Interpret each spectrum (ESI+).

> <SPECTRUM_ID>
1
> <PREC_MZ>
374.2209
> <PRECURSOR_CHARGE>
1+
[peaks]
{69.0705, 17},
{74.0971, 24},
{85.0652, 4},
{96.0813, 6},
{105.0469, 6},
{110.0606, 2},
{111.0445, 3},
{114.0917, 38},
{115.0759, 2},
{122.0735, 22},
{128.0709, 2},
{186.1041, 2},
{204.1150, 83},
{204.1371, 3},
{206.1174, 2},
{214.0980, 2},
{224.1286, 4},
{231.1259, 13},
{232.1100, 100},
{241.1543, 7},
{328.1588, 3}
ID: By mass alone: 114.0917 C6H12NO+, 96.0813 C6H10N+, 74.0971 C4H12N+, 69.0705 C5H9+. Observed at 5.2 min.

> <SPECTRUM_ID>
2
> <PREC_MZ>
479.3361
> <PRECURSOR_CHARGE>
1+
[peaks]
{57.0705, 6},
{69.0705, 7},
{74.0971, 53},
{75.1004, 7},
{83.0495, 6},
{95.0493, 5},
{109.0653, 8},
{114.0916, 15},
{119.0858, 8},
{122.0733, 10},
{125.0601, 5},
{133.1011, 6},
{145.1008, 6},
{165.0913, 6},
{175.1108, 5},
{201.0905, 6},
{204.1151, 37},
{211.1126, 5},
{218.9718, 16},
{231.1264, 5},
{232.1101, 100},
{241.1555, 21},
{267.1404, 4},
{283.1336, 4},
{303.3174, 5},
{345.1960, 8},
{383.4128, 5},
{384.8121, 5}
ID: By mass alone: 119.0858 C9H11+, 114.0916 C6H12NO+, 109.0653 C7H9O+, 83.0495 C5H7O+, 74.0971 C4H12N+, 69.0705 C5H9+, 57.0705 C4H9+. Observed at 5.2 min.

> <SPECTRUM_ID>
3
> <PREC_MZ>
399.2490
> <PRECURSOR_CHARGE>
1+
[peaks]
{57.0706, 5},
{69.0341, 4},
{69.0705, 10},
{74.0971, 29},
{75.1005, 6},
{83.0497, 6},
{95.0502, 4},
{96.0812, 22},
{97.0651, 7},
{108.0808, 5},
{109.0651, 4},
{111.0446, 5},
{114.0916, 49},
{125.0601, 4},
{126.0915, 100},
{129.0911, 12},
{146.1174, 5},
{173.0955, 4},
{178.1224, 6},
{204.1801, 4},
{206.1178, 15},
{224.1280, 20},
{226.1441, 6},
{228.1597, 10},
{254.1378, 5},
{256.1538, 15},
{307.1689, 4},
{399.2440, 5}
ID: Best ion formula, uncertain: C20H35N2O6+. Confidence 0.57. Observed at 5.4 min.
Assigned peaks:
228.1597 C12H22NO3+
226.1441 C12H20NO3+
224.1280 C12H18NO3+
206.1178 C12H16NO2+
178.1224 C11H16NO+
146.1174 C7H16NO2+
129.0911 C7H13O2+
126.0915 C7H12NO+
125.0601 C7H9O2+
114.0916 C6H12NO+
111.0446 C6H7O2+
109.0651 C7H9O+
108.0808 C7H10N+
97.0651 C6H9O+
96.0812 C6H10N+
83.0497 C5H7O+
74.0971 C4H12N+
69.0705 C5H9+
57.0706 C4H9+

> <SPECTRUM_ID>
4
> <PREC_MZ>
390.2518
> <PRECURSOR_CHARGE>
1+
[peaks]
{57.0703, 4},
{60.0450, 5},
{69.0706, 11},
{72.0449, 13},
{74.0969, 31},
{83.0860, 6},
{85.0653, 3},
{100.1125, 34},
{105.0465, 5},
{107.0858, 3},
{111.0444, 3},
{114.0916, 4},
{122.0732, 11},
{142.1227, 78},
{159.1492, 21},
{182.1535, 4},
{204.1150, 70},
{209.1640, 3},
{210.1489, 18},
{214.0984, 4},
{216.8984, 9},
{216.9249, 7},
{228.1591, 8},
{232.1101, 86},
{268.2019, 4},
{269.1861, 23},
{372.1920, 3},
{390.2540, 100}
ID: Tentative formulas, best first: C19H37ClN3O3+, score 0.12. By mass alone: 142.1227 C8H16NO+, 100.1125 C6H14N+, 83.0860 C6H11+, 74.0969 C4H12N+, 72.0449 C3H6NO+, 60.0450 C2H6NO+. Observed at 5.5 min.

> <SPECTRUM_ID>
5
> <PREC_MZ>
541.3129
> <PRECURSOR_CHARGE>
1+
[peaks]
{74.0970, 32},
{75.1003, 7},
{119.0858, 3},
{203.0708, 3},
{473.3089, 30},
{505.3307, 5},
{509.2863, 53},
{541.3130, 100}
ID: By mass alone: 119.0858 C9H11+, 74.0970 C4H12N+. Observed at 5.6 min.

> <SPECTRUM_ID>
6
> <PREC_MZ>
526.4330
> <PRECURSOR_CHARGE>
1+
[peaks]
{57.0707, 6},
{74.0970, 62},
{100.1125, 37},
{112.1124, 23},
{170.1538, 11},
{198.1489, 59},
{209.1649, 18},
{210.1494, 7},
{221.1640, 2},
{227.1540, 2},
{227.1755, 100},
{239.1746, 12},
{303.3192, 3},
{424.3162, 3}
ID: By mass alone: 112.1124 C7H14N+, 100.1125 C6H14N+, 74.0970 C4H12N+. Observed at 5.6 min.

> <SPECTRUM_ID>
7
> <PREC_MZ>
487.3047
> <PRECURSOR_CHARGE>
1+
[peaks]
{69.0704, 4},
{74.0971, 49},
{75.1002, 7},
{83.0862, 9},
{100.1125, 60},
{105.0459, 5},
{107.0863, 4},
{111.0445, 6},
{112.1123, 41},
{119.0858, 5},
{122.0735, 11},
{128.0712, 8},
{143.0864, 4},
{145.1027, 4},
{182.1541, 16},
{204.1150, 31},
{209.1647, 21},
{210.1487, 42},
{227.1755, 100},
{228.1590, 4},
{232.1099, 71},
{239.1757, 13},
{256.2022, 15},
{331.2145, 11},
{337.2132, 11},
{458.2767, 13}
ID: By mass alone: 128.0712 C6H10NO2+, 119.0858 C9H11+, 112.1123 C7H14N+, 111.0445 C6H7O2+, 100.1125 C6H14N+, 83.0862 C6H11+, 74.0971 C4H12N+. Observed at 5.6 min.

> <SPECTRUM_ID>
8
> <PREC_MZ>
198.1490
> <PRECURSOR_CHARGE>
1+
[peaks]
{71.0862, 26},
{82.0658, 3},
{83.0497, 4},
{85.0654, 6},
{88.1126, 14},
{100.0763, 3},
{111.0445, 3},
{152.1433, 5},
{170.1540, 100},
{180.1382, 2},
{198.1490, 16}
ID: Tentatively 6-oxo-6-(pentylamino)hexanoic acid, CCCCCNC(=O)CCCCC(=O)O or a related isomer (C11H21NO3, [M+H-H2O]+). Confidence 0.51. Observed at 5.8 min.
Assigned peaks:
198.1490 precursor
170.1540 C10H20NO+ (CO lost)
152.1433 C10H18N+ (CH2O2 lost)
88.1126 C5H14N+
85.0654 C5H9O+
71.0862 C5H11+
Possible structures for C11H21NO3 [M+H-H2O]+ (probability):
6-oxo-6-(pentylamino)hexanoic acid, CCCCCNC(=O)CCCCC(=O)O, p=36%
6-(2-methylbutylamino)-6-oxohexanoic acid, CCC(C)CNC(=O)CCCCC(=O)O, p=16%
6-(3-methylbutylamino)-6-oxohexanoic acid, CC(C)CCNC(=O)CCCCC(=O)O, p=5%
other, p=43%

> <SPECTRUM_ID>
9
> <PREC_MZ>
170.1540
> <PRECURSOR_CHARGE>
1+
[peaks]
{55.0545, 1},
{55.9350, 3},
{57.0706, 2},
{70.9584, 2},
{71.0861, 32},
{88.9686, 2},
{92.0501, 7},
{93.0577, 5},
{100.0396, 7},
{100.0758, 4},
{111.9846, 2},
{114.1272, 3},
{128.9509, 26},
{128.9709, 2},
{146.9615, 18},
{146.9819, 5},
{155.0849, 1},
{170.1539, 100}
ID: Composition C10H20NO+; not identified further. Possibly formed in the source. Observed at 5.8 min.

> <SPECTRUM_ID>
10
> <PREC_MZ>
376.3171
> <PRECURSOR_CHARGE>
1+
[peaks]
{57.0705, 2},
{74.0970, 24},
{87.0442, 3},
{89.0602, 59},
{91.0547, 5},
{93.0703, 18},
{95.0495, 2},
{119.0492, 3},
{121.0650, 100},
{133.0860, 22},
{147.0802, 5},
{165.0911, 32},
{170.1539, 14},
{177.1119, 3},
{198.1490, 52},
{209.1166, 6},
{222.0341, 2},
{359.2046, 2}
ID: Tentative formulas, best first: C19H42N3O4+, score 0.56. If C19H42N3O4+: main product ions: 198.1490 C11H20NO2+, 170.1539 C10H20NO+, 165.0911 C10H13O2+, 147.0802 C10H11O+, 121.0650 C8H9O+, 93.0703 C7H9+, 91.0547 C7H7+, 74.0970 C4H12N+. Observed at 5.8 min.

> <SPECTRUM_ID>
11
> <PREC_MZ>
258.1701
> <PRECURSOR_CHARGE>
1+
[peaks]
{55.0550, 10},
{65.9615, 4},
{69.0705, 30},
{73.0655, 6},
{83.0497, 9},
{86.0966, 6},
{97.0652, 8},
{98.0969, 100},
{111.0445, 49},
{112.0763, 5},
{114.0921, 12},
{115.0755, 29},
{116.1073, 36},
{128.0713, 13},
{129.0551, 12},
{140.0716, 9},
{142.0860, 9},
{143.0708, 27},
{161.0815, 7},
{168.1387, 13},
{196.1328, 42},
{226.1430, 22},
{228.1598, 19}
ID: Best ion formula, uncertain: C13H24NO4+. Confidence 0.67. Observed at 6.1 min.
Assigned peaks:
228.1598 C12H22NO3+ (CH2O lost)
168.1387 C10H18NO+ (C3H6O3 lost)
161.0815 C7H13O4+ (C6H11N lost)
143.0708 C7H11O3+
142.0860 C7H12NO2+
140.0716 C7H10NO2+
129.0551 C6H9O3+
128.0713 C6H10NO2+
116.1073 C6H14NO+
115.0755 C6H11O2+
114.0921 C6H12NO+
112.0763 C6H10NO+
111.0445 C6H7O2+
98.0969 C6H12N+
97.0652 C6H9O+
86.0966 C5H12N+
83.0497 C5H7O+
73.0655 C4H9O+
69.0705 C5H9+
55.0550 C4H7+
Possible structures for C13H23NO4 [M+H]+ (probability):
O=CCCCCCNC(=O)CCCCCC(=O)O (in silico), p=10%
other, p=90%

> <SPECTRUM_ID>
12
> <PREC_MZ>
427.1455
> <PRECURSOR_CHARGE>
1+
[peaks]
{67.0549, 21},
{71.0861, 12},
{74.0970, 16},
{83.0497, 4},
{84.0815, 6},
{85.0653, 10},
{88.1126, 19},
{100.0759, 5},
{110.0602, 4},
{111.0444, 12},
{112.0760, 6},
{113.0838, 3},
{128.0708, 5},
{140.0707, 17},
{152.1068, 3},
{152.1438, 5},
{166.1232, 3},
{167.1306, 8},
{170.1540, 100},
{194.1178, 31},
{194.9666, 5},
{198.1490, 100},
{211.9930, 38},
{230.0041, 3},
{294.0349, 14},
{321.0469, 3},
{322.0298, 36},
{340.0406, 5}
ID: By mass alone: 170.1540 C10H20NO+, 140.0707 C7H10NO2+, 128.0708 C6H10NO2+, 112.0760 C6H10NO+, 111.0444 C6H7O2+, 100.0759 C5H10NO+, 88.1126 C5H14N+, 85.0653 C5H9O+, 84.0815 C5H10N+, 74.0970 C4H12N+, 71.0861 C5H11+, 67.0549 C5H7+. Observed at 6.1 min.

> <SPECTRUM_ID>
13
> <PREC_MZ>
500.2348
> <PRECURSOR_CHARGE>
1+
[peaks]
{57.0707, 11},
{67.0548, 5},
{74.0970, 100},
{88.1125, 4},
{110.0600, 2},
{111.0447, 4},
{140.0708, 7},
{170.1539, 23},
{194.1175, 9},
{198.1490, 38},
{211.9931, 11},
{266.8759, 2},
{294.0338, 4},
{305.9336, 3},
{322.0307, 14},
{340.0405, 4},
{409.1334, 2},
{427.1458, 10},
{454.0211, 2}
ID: Tentative formulas, best first: C20H38NO13+, score 0.20. By mass alone: 140.0708 C7H10NO2+, 74.0970 C4H12N+. Observed at 6.1 min.

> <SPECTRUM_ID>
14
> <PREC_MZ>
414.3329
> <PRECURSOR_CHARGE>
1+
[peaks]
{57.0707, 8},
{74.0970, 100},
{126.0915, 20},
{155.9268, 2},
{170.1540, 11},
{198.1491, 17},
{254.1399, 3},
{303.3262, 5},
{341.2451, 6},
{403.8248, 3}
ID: Tentative formulas, best first: C22H44N3O4+, score 0.70. Top candidate: [M+H]+ of C22H43N3O4. If C22H44N3O4+: peaks explained: 341.2451 C18H33N2O4+, 198.1491 C11H20NO2+, 170.1540 C10H20NO+, 126.0915 C7H12NO+, 74.0970 C4H12N+, 57.0707 C4H9+. Observed at 6.1 min.

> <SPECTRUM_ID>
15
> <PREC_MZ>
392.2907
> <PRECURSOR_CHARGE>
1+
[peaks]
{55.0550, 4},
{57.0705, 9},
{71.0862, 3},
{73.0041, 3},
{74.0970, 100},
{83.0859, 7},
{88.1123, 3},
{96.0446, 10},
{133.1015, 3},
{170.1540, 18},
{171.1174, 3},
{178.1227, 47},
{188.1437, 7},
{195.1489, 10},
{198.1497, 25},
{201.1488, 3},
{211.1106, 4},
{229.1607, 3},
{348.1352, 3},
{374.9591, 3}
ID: By mass alone: 96.0446 C5H6NO+, 83.0859 C6H11+, 74.0970 C4H12N+, 57.0705 C4H9+. Observed at 6.2 min.

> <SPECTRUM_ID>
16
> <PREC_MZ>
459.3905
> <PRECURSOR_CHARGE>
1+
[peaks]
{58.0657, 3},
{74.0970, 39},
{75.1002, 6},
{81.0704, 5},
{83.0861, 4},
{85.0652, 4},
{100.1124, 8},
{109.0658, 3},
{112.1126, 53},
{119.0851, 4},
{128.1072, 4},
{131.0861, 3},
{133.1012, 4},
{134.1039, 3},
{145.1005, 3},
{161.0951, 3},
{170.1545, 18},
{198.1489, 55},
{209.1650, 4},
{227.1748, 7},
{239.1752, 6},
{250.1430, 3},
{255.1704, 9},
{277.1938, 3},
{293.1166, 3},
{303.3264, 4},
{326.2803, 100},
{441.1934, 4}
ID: By mass alone: 170.1545 C10H20NO+, 112.1126 C7H14N+, 100.1124 C6H14N+, 74.0970 C4H12N+. Observed at 6.2 min.

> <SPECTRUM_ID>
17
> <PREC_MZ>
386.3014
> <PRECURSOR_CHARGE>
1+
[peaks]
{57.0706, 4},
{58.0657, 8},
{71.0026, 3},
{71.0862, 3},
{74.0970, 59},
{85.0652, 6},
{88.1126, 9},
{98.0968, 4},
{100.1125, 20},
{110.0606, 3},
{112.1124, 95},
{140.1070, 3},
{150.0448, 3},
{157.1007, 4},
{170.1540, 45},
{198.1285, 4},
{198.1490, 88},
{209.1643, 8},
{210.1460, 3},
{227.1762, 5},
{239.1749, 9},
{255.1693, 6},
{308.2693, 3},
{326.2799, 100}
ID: Best ion formula, uncertain: C20H40N3O4+. Another ion of the same compound would help confirm this. Confidence 0.62. Observed at 6.2 min.
Assigned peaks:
227.1762 C12H23N2O2+
198.1490 C11H20NO2+
198.1285 C14H16N+
170.1540 C10H20NO+
112.1124 C7H14N+
100.1125 C6H14N+
98.0968 C6H12N+
88.1126 C5H14N+
85.0652 C5H9O+
74.0970 C4H12N+
58.0657 C3H8N+
57.0706 C4H9+

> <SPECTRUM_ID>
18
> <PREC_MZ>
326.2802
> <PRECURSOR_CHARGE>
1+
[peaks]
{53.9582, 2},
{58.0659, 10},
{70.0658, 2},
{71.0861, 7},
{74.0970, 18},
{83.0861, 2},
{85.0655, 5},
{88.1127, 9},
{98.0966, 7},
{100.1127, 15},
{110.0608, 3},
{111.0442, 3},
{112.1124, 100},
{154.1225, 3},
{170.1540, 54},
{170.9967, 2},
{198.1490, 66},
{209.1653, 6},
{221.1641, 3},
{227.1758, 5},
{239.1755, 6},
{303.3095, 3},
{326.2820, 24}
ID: C18H36N3O2+; most likely C18H35N3O2 as [M+H]+. No structure assigned. Confidence 0.76. Observed at 6.2 min.
Assigned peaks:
326.2820 precursor
239.1755 C13H23N2O2+ (C5H13N lost)
227.1758 C12H23N2O2+ (C6H13N lost)
209.1653 C12H21N2O+
198.1490 C11H20NO2+
170.1540 C10H20NO+
112.1124 C7H14N+
100.1127 C6H14N+
98.0966 C6H12N+
88.1127 C5H14N+
85.0655 C5H9O+
74.0970 C4H12N+
71.0861 C5H11+
58.0659 C3H8N+

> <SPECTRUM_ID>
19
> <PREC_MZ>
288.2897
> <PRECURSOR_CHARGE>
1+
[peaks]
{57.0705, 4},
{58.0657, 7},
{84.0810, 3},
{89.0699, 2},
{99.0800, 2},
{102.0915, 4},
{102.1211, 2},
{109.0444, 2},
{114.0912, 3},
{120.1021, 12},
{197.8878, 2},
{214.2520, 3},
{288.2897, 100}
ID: C17H38NO2+; most likely C17H38NO2 as [M]+. No structure assigned. Confidence 0.81. Observed at 6.9 min.
Assigned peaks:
288.2897 precursor
120.1021 C5H14NO2+
114.0912 C6H12NO+
102.0915 C5H12NO+
99.0800 C6H11O+
84.0810 C5H10N+
58.0657 C3H8N+
57.0705 C4H9+
Possible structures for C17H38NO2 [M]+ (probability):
dodecyl-bis(2-hydroxyethyl)-methylazanium, CCCCCCCCCCCC[N+](C)(CCO)CCO, p=50%
2,3-dihydroxypropyl-dodecyl-dimethylazanium, CCCCCCCCCCCC[N+](C)(C)CC(O)CO, p=6%
other, p=44%

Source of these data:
Source given for the study: environmental samples
Instrument: Q Exactive HF
Preparation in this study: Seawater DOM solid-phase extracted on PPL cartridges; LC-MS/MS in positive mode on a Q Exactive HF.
Material: seawater dissolved organic matter
Setting: incubation experiment E2
Method: LC-MS/MS positive mode, Q Exactive HF
Extract: PPL solid-phase extraction
Title: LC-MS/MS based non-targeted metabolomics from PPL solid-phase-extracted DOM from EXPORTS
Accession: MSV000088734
